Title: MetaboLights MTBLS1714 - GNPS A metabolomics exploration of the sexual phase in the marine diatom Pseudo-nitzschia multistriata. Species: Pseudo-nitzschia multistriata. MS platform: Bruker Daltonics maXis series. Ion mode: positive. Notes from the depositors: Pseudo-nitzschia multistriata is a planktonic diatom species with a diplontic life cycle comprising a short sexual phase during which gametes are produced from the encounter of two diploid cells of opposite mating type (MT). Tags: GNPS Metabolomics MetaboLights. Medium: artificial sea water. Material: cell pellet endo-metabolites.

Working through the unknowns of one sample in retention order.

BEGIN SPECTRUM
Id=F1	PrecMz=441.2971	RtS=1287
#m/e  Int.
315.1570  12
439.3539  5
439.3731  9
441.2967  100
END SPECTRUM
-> Tentatively Diisononyl phthalate, CC(C)CCCCCCOC(=O)c1ccccc1C(=O)OCCCCCCC(C)C or a related isomer (C26H42O4, [M+Na]+).

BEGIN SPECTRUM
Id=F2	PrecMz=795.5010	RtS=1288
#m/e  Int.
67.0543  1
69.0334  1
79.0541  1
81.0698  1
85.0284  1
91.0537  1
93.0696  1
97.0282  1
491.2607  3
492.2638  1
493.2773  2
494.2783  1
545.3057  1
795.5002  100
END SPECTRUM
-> Low-mass fragments fit 93.0696 C7H9+, 85.0284 C4H5O2+, 81.0698 C6H9+, 79.0541 C6H7+, 69.0334 C4H5O+, 67.0543 C5H7+.

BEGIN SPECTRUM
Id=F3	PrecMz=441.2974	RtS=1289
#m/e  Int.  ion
315.1565  11  C17H24NaO4+
439.3763  9
441.2967  100  precursor
END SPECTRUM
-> Tentatively Diisononyl phthalate, CC(C)CCCCCCOC(=O)c1ccccc1C(=O)OCCCCCCC(C)C or a related isomer (C26H42O4, [M+Na]+). Class: Benzene and substituted derivatives. This scan alone may not settle the call. Estimated probability 0.56.
Candidates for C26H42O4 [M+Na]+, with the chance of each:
Diisononyl phthalate, CC(C)CCCCCCOC(=O)c1ccccc1C(=O)OCCCCCCC(C)C, p=0.42
Bis(3,5,5-trimethylhexyl) phthalate, CC(CCOC(=O)c1ccccc1C(=O)OCCC(C)CC(C)(C)C)CC(C)(C)C, p=0.12
Dinonyl phthalate, CCCCCCCCCOC(=O)c1ccccc1C(=O)OCCCCCCCCC, p=0.07
bis(2,5-dimethylheptyl) benzene-1,2-dicarboxylate, CCC(C)CCC(C)COC(=O)c1ccccc1C(=O)OCC(C)CCC(C)CC, p=0.03
other, p=0.36

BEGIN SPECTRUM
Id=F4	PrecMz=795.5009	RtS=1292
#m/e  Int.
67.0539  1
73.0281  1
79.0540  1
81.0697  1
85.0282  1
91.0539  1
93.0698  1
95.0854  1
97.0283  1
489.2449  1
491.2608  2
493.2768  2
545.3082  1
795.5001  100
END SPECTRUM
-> Low-mass fragments fit 97.0283 C5H5O2+, 95.0854 C7H11+, 93.0698 C7H9+, 91.0539 C7H7+, 85.0282 C4H5O2+, 81.0697 C6H9+, 79.0540 C6H7+, 73.0281 C3H5O2+, 67.0539 C5H7+. Commonly read as 91.0539 (benzyl or tropylium), though other structures fit.

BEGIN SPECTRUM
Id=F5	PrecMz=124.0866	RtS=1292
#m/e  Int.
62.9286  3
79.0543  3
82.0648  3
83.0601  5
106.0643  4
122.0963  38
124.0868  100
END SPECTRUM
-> Tentative composition C6H10N3+.

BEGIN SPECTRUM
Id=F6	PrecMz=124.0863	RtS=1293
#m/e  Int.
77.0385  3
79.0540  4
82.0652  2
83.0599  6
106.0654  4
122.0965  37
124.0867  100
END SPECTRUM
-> Low-mass fragments fit 83.0599 C4H7N2+, 82.0652 C5H8N+, 79.0540 C6H7+, 77.0385 C6H5+.

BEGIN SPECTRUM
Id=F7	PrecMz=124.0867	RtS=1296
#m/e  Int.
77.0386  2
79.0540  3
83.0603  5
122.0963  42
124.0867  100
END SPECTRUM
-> Tentative composition C6H10N3+. This scan alone may not settle the call.

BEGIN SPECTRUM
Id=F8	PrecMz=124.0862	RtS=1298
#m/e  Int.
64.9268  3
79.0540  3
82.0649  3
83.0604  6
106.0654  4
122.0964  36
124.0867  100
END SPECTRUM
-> Low-mass fragments fit 83.0604 C4H7N2+, 82.0649 C5H8N+, 79.0540 C6H7+.

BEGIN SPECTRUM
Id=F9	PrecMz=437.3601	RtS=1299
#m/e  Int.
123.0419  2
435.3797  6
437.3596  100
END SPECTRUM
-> Tentative composition C25H50NaO4+. This scan alone may not settle the call.

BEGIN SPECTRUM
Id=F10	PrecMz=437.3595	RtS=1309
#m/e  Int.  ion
181.1198  100  C9H18NaO2+
182.1232  13
435.3812  4
437.3595  70  precursor
END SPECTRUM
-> C25H50NaO4+; most likely C25H50O4 as [M+Na]+. No structure assigned. Estimated probability 0.76.

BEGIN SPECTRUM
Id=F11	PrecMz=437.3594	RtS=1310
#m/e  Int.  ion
181.1196  100  C9H18NaO2+
182.1229  8
437.3594  72  precursor
END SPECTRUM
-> C25H50NaO4+; most likely C25H50O4 as [M+Na]+. No structure assigned. Estimated probability 0.76.

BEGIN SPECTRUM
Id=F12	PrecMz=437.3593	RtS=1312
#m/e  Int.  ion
181.1196  36  C9H18NaO2+
182.1234  4
435.3800  4
437.3596  100  precursor
END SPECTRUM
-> C25H50NaO4+; most likely C25H50O4 as [M+Na]+. No structure assigned. Estimated probability 0.76.

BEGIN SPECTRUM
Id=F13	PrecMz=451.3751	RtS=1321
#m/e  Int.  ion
195.1353  100  C10H20NaO2+
196.1385  10
451.3746  49  precursor
END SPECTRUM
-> C26H52NaO4+; most likely C26H52O4 as [M+Na]+. No structure assigned. Estimated probability 0.77.

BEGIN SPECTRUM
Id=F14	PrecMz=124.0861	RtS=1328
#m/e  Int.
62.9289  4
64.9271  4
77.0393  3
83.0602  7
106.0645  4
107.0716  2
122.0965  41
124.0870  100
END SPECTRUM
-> Low-mass fragments fit 83.0602 C4H7N2+, 77.0393 C6H5+.

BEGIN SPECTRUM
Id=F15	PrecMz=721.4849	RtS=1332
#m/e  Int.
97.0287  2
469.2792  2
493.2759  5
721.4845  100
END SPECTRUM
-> Tentative composition C39H70NaO10+. This scan alone may not settle the call.

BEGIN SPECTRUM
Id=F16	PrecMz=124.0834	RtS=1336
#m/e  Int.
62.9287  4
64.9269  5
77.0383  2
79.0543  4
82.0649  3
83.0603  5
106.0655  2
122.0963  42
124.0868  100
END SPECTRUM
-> Unassigned.

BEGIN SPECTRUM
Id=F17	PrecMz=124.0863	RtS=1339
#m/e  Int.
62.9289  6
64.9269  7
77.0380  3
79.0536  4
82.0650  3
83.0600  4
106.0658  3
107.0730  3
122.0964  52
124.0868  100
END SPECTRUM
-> Low-mass fragments fit 83.0600 C4H7N2+, 82.0650 C5H8N+.

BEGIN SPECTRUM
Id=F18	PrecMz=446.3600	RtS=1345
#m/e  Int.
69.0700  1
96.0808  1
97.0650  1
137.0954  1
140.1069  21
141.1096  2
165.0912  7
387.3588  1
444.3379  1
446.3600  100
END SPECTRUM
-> Low-mass fragments fit 140.1069 C8H14NO+, 97.0650 C6H9O+, 69.0700 C5H9+. Tentative formulas, best first: C23H48N3O5+, score 0.14.

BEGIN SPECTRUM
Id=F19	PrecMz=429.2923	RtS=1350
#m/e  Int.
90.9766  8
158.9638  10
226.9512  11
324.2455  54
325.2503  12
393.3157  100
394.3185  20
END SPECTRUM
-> Neutral losses: HCl to 393.3157. Tentative formulas, best first: C28H42ClO+, score 0.18.

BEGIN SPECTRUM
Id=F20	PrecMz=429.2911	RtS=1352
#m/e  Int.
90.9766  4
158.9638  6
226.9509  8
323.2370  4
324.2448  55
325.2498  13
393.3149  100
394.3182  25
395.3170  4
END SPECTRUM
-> Neutral losses: HCl to 393.3149. Tentative formulas, best first: C28H42ClO+, score 0.12.

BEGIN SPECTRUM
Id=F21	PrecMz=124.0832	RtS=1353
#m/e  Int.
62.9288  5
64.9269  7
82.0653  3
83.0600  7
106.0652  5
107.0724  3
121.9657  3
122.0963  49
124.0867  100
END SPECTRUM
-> Unknown.

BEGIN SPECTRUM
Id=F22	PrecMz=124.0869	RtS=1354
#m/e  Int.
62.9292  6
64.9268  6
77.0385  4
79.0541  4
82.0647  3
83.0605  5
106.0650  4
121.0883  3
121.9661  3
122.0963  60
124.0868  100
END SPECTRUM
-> Tentative composition C6H10N3+. The call may need more than this one scan.

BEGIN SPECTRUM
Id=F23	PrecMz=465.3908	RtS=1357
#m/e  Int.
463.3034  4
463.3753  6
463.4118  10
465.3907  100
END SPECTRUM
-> Tentative composition C27H54NaO4+. This scan alone may not settle the call.

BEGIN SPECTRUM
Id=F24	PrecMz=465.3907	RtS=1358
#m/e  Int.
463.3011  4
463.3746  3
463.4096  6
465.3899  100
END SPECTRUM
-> Tentative composition C27H54NaO4+. This scan alone may not settle the call.

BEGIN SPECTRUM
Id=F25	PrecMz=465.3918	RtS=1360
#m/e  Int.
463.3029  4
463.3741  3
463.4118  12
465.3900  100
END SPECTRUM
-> Tentative composition C27H54NaO4+. This scan alone may not settle the call.

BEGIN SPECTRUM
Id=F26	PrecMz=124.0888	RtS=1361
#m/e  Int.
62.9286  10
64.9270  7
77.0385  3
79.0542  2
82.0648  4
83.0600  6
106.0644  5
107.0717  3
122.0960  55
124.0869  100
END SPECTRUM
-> No annotation.

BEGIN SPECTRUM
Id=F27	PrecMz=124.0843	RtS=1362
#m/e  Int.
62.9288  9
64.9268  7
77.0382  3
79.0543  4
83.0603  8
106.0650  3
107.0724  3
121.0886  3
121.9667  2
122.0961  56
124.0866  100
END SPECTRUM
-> No confident match or formula.

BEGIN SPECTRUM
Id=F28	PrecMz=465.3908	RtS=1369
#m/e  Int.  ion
181.1198  31  C9H18NaO2+
182.1234  3
463.3021  4
463.3762  7
463.4084  3
465.3907  100  precursor
END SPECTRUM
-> Tentative composition C27H54NaO4+.

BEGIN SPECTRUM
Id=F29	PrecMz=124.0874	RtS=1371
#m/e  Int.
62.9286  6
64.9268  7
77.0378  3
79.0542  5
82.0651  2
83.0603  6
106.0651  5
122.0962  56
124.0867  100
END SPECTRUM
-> Tentative composition C6H10N3+.
